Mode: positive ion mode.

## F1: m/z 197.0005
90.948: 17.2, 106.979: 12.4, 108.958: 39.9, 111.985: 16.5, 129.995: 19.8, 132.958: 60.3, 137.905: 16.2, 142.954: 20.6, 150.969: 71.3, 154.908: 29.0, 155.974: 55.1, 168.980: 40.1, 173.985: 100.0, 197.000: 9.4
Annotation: Reads as inorganic or metal-containing ion. Estimated probability 0.80. Elutes at 9.3 min.

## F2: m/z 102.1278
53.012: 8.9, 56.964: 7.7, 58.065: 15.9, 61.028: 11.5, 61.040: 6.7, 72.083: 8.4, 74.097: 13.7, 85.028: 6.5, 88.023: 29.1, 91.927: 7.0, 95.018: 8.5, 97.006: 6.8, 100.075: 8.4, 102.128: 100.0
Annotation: Ion formula probably C6H16N+. The call may need more than this one scan. Elutes at 9.3 min.

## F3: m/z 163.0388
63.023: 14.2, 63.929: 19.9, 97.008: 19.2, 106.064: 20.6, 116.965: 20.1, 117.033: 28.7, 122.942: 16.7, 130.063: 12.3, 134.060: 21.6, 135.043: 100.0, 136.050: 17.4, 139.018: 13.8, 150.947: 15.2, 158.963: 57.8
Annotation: Ion formula probably C9H7O3+. Much of the strong signal is not assigned to this ion. Elutes at 9.3 min.

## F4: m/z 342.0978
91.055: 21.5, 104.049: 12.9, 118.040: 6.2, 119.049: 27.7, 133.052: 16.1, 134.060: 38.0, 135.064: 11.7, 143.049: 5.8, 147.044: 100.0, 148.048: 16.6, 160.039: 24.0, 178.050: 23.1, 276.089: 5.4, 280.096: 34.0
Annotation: Low-mass fragments fit 118.040 C6H4N3+, 91.055 C7H7+. Commonly read as 91.055 (benzyl or tropylium), though other structures fit. Elutes at 9.3 min.

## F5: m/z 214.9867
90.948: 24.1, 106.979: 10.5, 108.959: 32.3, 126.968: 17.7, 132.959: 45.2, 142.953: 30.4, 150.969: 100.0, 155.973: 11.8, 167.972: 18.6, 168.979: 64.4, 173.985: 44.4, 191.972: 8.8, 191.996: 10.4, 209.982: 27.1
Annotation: Reads as inorganic or metal-containing ion. Estimated probability 0.80. Elutes at 9.3 min.

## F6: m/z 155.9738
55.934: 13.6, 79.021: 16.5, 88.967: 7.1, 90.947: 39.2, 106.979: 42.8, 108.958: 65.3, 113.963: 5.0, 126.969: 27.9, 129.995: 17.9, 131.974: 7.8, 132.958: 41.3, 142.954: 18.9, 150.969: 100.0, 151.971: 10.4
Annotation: Reads as inorganic or metal-containing ion. Estimated probability 0.80. Elutes at 9.4 min.

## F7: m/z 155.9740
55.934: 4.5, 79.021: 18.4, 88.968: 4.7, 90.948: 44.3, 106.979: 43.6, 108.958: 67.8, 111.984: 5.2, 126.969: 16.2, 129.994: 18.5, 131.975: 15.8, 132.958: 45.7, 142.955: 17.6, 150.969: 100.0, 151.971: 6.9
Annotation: Reads as inorganic or metal-containing ion. Estimated probability 0.80. Elutes at 9.4 min.

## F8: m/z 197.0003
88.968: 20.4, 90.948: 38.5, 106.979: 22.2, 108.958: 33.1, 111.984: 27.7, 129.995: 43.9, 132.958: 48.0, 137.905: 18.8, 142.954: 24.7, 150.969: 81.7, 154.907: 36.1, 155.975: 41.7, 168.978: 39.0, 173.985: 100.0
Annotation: Reads as inorganic or metal-containing ion. Estimated probability 0.80. Elutes at 9.4 min.

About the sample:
Source: Stereospermum acuminatissimum
Study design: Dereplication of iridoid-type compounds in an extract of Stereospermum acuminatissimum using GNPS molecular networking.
Title: extraction of irridoids from stereospermum genus.
